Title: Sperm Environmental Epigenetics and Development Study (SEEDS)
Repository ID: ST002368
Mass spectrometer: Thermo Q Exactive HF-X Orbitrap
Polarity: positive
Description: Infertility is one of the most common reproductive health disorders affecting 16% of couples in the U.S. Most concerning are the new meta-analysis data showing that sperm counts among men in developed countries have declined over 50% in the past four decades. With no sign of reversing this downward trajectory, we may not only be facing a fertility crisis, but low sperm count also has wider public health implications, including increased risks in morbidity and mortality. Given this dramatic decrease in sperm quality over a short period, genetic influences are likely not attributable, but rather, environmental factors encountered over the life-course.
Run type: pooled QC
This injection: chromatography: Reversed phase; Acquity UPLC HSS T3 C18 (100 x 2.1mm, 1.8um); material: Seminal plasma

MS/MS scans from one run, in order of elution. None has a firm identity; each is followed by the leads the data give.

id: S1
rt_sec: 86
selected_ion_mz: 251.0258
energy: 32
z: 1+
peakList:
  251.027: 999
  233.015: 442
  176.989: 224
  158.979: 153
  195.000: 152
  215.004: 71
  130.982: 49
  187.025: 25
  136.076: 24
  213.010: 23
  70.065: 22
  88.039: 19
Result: Precursor loses H2O to 233.015. The spectrum may be mixed.

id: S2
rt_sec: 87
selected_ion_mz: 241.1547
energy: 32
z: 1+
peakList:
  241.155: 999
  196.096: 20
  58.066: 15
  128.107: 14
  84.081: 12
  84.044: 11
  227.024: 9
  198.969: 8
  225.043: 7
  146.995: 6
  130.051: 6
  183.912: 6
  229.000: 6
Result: Precursor loses C2H7N to 196.096. Fragment formulas: 196.096 C10H14NO3+, 128.107 C7H14NO+, 84.081 C5H10N+, 84.044 C4H6NO+, 58.066 C3H8N+. Best ion formula, uncertain: C12H21N2O3+. Estimated probability 0.86.

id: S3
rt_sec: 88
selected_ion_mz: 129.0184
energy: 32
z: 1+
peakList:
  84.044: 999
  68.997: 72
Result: The ion is C5H5O4+. This ion alone may not settle the call. Some main peaks are unassigned, so the spectrum may be mixed.

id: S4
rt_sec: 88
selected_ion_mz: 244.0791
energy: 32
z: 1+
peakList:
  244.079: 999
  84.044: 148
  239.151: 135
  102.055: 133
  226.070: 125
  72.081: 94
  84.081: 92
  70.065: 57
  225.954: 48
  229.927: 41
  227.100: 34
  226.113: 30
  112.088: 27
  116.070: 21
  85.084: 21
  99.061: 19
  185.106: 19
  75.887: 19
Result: Precursor loses H2O to 226.070. C8H15NNaO6+; most likely C8H15NO6 as [M+Na]+. No structure assigned. Estimated probability 0.74.

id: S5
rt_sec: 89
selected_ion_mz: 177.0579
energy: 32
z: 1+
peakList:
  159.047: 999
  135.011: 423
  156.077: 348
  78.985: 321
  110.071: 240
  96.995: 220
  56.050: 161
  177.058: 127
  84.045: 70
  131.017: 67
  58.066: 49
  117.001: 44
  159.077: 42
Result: Precursor loses H2O to 159.047, C3H6 to 135.011. Best ion formula, uncertain: C7H13O3S+. Estimated probability 0.83.

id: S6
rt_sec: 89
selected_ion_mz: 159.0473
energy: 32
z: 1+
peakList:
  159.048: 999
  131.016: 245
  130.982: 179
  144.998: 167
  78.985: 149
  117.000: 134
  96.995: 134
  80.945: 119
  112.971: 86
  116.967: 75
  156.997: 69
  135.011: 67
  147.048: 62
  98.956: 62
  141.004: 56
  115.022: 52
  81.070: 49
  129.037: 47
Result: Precursor loses C2H4 to 131.016, CH2O to 129.037, C3H6 to 117.000. Best ion formula, uncertain: C7H11O2S+. This ion alone may not settle the call.

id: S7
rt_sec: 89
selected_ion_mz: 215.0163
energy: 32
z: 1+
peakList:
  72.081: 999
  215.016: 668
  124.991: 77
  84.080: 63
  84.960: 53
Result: Reads as inorganic or metal-containing ion. This scan alone may not settle the call. Estimated probability 0.78.

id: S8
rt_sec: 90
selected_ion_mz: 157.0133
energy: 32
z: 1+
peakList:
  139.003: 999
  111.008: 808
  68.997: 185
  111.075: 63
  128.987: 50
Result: Precursor loses H2O to 139.003, CH2O2 to 111.008. Tentatively Aconitic acid, O=C(O)C=C(CC(=O)O)C(=O)O or a related isomer (C6H6O6, [M+H-H2O]+). Estimated probability 0.51.
Possible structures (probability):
Citric acid, O=C(O)CC(O)(CC(=O)O)C(=O)O as [M+H-2H2O]+: 0.30
Aconitic acid, O=C(O)C=C(CC(=O)O)C(=O)O as [M+H-H2O]+: 0.19
3,4-dihydroxyhexa-2,4-dienedioic acid, O=C(O)C=C(O)C(O)=CC(=O)O as [M+H-H2O]+: 0.03
none of these: 0.48
